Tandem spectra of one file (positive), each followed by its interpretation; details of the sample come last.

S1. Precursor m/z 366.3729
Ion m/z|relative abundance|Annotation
55.0544|83|C4H7+
57.0702|179|C4H9+
69.0701|258|C5H9+
71.0856|166|C5H11+
81.0701|154|C6H9+
83.0856|300|C6H11+
85.1012|90|C6H13+
95.0855|189|C7H11+
97.1014|296|C7H13+
100.0757|99|C5H10NO+
107.0855|86|C8H11+
109.1015|150|C8H13+
111.0805|90|C7H11O+
111.1169|145|C8H15+
114.0913|124|C6H12NO+
121.1010|139|C9H13+
123.1170|100|C9H15+
125.1324|74|C9H17+
128.1064|87|C7H14NO+
135.1171|169|C10H15+
149.1319|123|C11H17+
163.1482|74|C12H19+
184.0733|79|
219.8684|104|
331.3356|211|C24H43+ loss of H2O + NH3
337.9321|221|
349.3456|354|C24H45O+ loss of NH3
366.3739|999|precursor
Call: Ion C24H48NO+, likely [M+H]+ of C24H47NO; structure open. Class: Fatty Acyls. The spectrum may be mixed. Retention 17.5 min. Collision energy 32.

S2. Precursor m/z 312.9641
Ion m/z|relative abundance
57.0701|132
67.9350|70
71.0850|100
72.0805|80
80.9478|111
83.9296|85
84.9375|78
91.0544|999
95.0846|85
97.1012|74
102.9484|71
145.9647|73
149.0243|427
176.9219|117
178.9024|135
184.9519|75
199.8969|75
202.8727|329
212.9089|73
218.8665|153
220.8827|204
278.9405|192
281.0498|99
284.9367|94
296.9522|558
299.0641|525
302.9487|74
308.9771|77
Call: Reads as inorganic or metal-containing ion. A better scan would help confirm this. The spectrum may be mixed. Retention 17.5 min. Collision energy 32.

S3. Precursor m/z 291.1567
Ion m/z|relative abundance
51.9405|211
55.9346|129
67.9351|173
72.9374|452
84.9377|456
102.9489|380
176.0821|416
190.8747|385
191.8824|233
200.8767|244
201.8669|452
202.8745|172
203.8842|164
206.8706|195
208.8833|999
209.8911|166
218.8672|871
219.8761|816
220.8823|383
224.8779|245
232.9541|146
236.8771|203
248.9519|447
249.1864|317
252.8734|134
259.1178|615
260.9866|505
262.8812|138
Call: Reads as inorganic or metal-containing ion. The spectrum may be mixed. Retention 17.5 min. Collision energy 32.

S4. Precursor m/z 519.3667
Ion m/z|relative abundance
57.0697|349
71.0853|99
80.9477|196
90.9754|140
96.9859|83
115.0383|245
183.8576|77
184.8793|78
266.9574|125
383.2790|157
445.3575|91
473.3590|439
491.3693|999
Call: By mass alone: 71.0853 C5H11+, 57.0697 C4H9+. No confident formula. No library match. Retention 17.5 min. Collision energy 32.

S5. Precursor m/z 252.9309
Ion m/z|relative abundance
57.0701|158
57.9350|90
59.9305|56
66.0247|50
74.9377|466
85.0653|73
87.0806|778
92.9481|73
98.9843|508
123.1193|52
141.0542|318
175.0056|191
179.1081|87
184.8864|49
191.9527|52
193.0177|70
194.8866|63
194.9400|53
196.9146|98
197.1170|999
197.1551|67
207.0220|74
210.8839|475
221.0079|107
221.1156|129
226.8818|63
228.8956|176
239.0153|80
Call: Mass differences fit C3H6 to 210.8839. No confident formula. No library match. The spectrum may be mixed. Retention 17.5 min. Collision energy 32.

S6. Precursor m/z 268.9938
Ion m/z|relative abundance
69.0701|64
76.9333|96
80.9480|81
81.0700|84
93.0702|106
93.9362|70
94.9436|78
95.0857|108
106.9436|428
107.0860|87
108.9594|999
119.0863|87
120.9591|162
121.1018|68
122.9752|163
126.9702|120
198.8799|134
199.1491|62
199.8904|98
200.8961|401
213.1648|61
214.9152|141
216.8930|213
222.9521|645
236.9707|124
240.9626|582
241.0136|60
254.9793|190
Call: Reads as inorganic or metal-containing ion. Retention 17.5 min. Collision energy 32.

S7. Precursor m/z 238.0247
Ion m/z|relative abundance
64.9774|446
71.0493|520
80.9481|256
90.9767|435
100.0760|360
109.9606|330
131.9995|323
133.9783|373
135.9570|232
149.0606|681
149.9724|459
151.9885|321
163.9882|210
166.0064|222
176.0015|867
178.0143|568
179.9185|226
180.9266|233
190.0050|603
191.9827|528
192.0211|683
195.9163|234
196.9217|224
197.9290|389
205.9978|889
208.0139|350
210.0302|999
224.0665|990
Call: Mass differences fit CO to 210.0302, CH2O to 208.0139, CH4O to 205.9978, C2H6O to 191.9827. No confident formula. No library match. The spectrum may be mixed. Retention 17.5 min. Collision energy 32.

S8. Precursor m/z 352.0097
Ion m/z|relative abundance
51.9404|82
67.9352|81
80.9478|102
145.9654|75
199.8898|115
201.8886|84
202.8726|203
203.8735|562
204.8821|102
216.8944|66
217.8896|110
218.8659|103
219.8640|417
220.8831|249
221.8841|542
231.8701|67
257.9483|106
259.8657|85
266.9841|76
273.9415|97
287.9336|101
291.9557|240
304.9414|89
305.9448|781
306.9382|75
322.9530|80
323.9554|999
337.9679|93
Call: Reads as inorganic or metal-containing ion. The spectrum may be mixed. Retention 17.5 min. Collision energy 32.

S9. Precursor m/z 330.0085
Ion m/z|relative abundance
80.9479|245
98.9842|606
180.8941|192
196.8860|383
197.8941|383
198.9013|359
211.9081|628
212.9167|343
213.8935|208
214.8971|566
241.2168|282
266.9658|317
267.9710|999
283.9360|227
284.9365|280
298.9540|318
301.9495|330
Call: Reads as inorganic or metal-containing ion. Retention 17.5 min. Collision energy 32.

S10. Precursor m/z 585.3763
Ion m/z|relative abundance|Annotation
54.9814|206|
80.9474|208|
199.0216|999|C6H8NaO6+
216.2451|224|
217.0315|368|C6H10NaO7+
237.8416|202|
302.7957|231|
Call: Ion C33H54NaO7+, likely [M+Na]+ of C33H54O7; structure open. Class: Steroids and steroid derivatives. A better scan would help confirm this. Retention 17.6 min. Collision energy 32.
Chance of each structure for C33H54O7 [M+Na]+: Cholesterol glucosiduronate, CC(C)CCCC(C)C1CCC2C3CC=C4CC(OC5OC(C(=O)O)C(O)C(O)C5O)CCC4(C)C3CCC12C 0.43; something else 0.57

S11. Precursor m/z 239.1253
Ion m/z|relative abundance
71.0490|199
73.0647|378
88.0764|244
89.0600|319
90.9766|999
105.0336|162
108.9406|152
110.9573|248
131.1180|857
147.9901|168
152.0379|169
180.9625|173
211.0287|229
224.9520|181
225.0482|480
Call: By mass alone: 131.1180 C6H15N2O+, 89.0600 C4H9O2+, 73.0647 C4H9O+, 71.0490 C4H7O+. Often a marker: 89.0600 (polyethylene glycol unit); isomers are possible. No confident formula. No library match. The spectrum may be mixed. Retention 17.6 min. Collision energy 32.

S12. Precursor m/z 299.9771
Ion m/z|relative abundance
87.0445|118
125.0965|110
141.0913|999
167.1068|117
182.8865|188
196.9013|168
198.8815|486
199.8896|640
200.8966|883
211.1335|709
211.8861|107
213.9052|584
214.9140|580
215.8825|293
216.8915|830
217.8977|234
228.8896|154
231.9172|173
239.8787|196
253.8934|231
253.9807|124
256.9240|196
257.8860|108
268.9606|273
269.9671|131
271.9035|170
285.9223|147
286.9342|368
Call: Reads as inorganic or metal-containing ion. Retention 17.6 min. Collision energy 32.

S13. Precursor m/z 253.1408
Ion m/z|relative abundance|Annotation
57.0703|69|C4H9+ loss of C8H13NaO4
57.9351|86|
74.9377|293|
75.9353|60|
80.9483|27|
87.0805|461|C5H11O+ loss of C7H11NaO3
90.9763|50|
92.9482|45|
98.9841|275|
99.0806|40|C6H11O+ loss of C6H11NaO3
123.0448|49|C7H7O2+ loss of C5H15NaO2
141.0547|226|C7H9O3+ loss of C5H13NaO
163.0076|90|
175.0074|108|
179.1077|96|C11H15O2+ loss of CH7NaO2
181.9254|65|
193.0172|41|
196.9172|47|
197.1174|677|C11H17O3+ loss of CH5NaO
197.9237|43|
201.0072|42|
207.0177|63|
210.8846|261|
211.8835|130|
221.1168|83|
228.8948|114|
229.8937|47|
253.1424|999|precursor
Call: Best ion formula, uncertain: C12H22NaO4+. This spectrum alone may not be enough to confirm it. The spectrum may be mixed. Retention 17.6 min. Collision energy 32.

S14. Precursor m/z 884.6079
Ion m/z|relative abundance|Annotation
185.0432|9|C6H10NaO5+
203.0521|10|C6H12NaO6+
221.1265|8|
221.1825|5|
305.0840|9|C10H18NaO9+
347.0946|35|C12H20NaO10+
365.1047|43|
560.5047|6|C36H66NO3+
722.5562|74|
884.6078|999|precursor
Call: Ion C46H87NNaO13+, likely [M+Na]+ of C46H87NO13; structure open. Class: Sphingolipids. Retention 17.6 min. Collision energy 32.

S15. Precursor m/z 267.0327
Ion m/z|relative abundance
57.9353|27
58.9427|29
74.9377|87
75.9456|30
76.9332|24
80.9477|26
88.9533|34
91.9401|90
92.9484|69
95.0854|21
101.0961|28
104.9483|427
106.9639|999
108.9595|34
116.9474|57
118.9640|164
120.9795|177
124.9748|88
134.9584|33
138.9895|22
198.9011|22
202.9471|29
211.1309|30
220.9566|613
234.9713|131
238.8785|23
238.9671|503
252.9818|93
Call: Reads as inorganic or metal-containing ion. The spectrum may be mixed. Retention 17.6 min. Collision energy 32.

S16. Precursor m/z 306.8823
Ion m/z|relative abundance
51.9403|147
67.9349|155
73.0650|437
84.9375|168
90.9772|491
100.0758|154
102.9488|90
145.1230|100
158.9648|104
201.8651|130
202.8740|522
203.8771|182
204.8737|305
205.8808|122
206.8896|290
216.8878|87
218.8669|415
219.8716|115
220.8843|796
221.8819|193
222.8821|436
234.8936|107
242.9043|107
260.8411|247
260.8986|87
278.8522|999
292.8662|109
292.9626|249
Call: Reads as inorganic or metal-containing ion. The spectrum may be mixed. Retention 17.6 min. Collision energy 32.

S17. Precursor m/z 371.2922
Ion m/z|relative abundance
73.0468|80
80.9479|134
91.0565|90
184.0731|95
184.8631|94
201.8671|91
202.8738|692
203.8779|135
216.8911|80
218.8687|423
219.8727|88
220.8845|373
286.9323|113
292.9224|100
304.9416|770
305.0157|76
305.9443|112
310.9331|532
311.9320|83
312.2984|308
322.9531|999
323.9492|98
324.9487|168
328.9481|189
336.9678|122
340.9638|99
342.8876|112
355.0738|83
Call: Ion formula C23H40NaO2+; adduct and structure open. Another ion of the same compound would help confirm this. Some main peaks are unassigned, so the spectrum may be mixed. The spectrum may be mixed. Retention 17.6 min. Collision energy 32.

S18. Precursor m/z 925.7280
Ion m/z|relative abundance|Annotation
67.0543|26|C5H7+
69.0697|13|C5H9+
71.0856|19|C5H11+
79.0543|29|C6H7+
81.0699|37|C6H9+
83.0854|14|C6H11+
85.1013|14|C6H13+
91.0545|38|C7H7+
93.0695|24|C7H9+
95.0857|47|C7H11+
102.8503|36|
102.8675|12|
105.0700|25|C8H9+
107.0857|14|C8H11+
109.1021|18|C8H13+
119.0855|25|C9H11+
121.1013|13|C9H13+
131.0863|13|C10H11+
133.1020|20|C10H13+
203.1795|16|C15H23+
313.2741|57|C19H37O3+
327.2313|17|C22H31O2+
599.5063|39|
621.4854|151|C39H66NaO4+
623.4996|12|C39H68NaO4+
645.4863|14|
669.4836|73|C43H66NaO4+
925.7270|999|precursor
Call: Ion C59H98NaO6+, likely [M+Na]+ of C59H98O6; structure open. Class: Glycerolipids. Retention 17.6 min. Collision energy 32.

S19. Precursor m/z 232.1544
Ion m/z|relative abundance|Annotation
82.9446|67|
85.0281|49|C4H5O2+ loss of C7H17NO2
86.0965|40|C5H12N+ loss of C6H10O4
99.0436|105|C5H7O2+ loss of C6H15NO2
100.1114|104|C6H14N+ loss of C5H8O4
106.9594|70|
124.9703|46|
134.1171|54|C6H16NO2+ loss of C5H6O2
143.0706|999|C7H11O3+ loss of C4H11NO
143.1075|72|C8H15O2+ loss of C3H7NO2
159.0656|47|C7H11O4+ loss of C4H11N
171.9223|36|
174.1277|102|
185.9373|38|
189.9340|91|
217.0834|78|
217.9649|50|
232.1558|546|precursor
Call: Best ion formula, uncertain: C11H22NO4+. Retention 17.6 min. Collision energy 32.

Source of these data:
Organism: Homo sapiens
Acquired on: Thermo Q Exactive HF-X Orbitrap
Preparation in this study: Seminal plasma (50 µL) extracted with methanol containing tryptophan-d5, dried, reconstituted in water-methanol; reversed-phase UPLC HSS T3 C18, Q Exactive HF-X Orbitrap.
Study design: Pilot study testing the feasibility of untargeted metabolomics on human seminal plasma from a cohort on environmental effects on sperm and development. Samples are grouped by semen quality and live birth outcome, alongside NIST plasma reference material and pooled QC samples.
Birth outcome: Not-live birth
Material: seminal plasma
Clinical group: low semen quality
Dataset: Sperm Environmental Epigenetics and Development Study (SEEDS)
